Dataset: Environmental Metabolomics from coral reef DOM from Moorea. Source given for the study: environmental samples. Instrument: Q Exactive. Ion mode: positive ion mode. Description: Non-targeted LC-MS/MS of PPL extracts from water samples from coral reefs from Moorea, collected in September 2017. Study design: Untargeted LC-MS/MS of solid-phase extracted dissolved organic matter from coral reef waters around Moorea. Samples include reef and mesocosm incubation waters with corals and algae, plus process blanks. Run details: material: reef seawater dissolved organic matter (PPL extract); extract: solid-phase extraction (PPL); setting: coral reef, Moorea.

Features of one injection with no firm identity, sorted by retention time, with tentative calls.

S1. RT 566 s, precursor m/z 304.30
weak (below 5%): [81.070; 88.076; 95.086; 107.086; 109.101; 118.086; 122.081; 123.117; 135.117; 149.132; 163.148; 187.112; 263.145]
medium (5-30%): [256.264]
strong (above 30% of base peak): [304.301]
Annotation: Small ions: 163.148 C12H19+, 149.132 C11H17+, 135.117 C10H15+, 123.117 C9H15+, 109.101 C8H13+, 107.086 C8H11+, 95.086 C7H11+, 88.076 C4H10NO+, 81.070 C6H9+.

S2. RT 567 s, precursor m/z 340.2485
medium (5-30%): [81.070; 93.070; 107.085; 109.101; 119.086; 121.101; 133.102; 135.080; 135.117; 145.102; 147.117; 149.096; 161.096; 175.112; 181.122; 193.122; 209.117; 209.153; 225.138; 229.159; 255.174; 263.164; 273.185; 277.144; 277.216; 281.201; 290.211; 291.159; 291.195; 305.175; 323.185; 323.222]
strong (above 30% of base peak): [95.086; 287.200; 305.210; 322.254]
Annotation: Small ions: 149.096 C10H13O+, 147.117 C11H15+, 135.117 C10H15+, 135.080 C9H11O+, 133.102 C10H13+, 121.101 C9H13+, 119.086 C9H11+, 109.101 C8H13+, 107.085 C8H11+, 95.086 C7H11+, 93.070 C7H9+, 81.070 C6H9+.

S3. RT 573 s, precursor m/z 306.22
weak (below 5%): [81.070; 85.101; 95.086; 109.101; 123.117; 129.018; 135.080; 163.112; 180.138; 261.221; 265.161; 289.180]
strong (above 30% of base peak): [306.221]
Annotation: Small ions: 123.117 C9H15+, 109.101 C8H13+, 95.086 C7H11+, 85.101 C6H13+, 81.070 C6H9+.

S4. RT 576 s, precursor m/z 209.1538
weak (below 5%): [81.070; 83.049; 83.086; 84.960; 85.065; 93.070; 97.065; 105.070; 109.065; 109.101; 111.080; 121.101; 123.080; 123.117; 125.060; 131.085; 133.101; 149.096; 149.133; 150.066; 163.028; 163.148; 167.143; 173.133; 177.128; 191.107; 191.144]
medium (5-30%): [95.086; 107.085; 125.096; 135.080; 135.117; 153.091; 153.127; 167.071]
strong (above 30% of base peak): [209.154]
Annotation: Small ions: 167.143 C11H19O+, 163.148 C12H19+, 153.127 C10H17O+, 149.133 C11H17+, 149.096 C10H13O+, 135.117 C10H15+, 135.080 C9H11O+, 133.101 C10H13+, 125.096 C8H13O+, 125.060 C7H9O2+, 123.117 C9H15+, 123.080 C8H11O+, 121.101 C9H13+, 111.080 C7H11O+, 109.101 C8H13+, 109.065 C7H9O+, 107.085 C8H11+, 105.070 C8H9+, 97.065 C6H9O+, 95.086 C7H11+, 93.070 C7H9+, 85.065 C5H9O+, 83.086 C6H11+, 83.049 C5H7O+, 81.070 C6H9+.

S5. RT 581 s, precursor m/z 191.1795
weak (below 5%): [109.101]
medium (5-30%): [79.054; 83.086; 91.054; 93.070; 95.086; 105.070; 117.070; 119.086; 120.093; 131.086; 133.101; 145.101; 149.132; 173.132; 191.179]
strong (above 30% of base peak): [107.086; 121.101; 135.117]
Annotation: Small ions: 149.132 C11H17+, 135.117 C10H15+, 133.101 C10H13+, 121.101 C9H13+, 119.086 C9H11+, 107.086 C8H11+, 105.070 C8H9+, 95.086 C7H11+, 93.070 C7H9+, 91.054 C7H7+, 83.086 C6H11+, 79.054 C6H7+. Often a marker: 91.054 (benzyl or tropylium); isomers are possible.

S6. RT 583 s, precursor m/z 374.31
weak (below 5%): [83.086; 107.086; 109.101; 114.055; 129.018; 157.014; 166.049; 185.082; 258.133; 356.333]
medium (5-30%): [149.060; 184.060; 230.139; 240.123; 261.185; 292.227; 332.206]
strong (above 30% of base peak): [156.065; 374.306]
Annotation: Small ions: 156.065 C7H10NO3+, 129.018 C5H5O4+, 114.055 C5H8NO2+.

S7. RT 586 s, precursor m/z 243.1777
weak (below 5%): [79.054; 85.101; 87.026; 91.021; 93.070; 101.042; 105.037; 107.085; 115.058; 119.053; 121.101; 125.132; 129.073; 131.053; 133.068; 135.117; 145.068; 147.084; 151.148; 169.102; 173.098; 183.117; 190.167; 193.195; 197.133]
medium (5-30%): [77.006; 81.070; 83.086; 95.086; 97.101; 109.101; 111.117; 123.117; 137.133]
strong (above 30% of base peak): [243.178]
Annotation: Small ions: 151.148 C11H19+, 137.133 C10H17+, 125.132 C9H17+, 123.117 C9H15+, 111.117 C8H15+, 109.101 C8H13+, 97.101 C7H13+, 95.086 C7H11+, 83.086 C6H11+, 81.070 C6H9+.

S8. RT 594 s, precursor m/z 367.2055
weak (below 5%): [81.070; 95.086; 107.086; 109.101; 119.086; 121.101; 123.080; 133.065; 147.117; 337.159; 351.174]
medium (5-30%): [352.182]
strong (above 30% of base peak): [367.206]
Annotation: Small ions: 147.117 C11H15+, 123.080 C8H11O+, 121.101 C9H13+, 119.086 C9H11+, 109.101 C8H13+, 107.086 C8H11+, 95.086 C7H11+, 81.070 C6H9+.
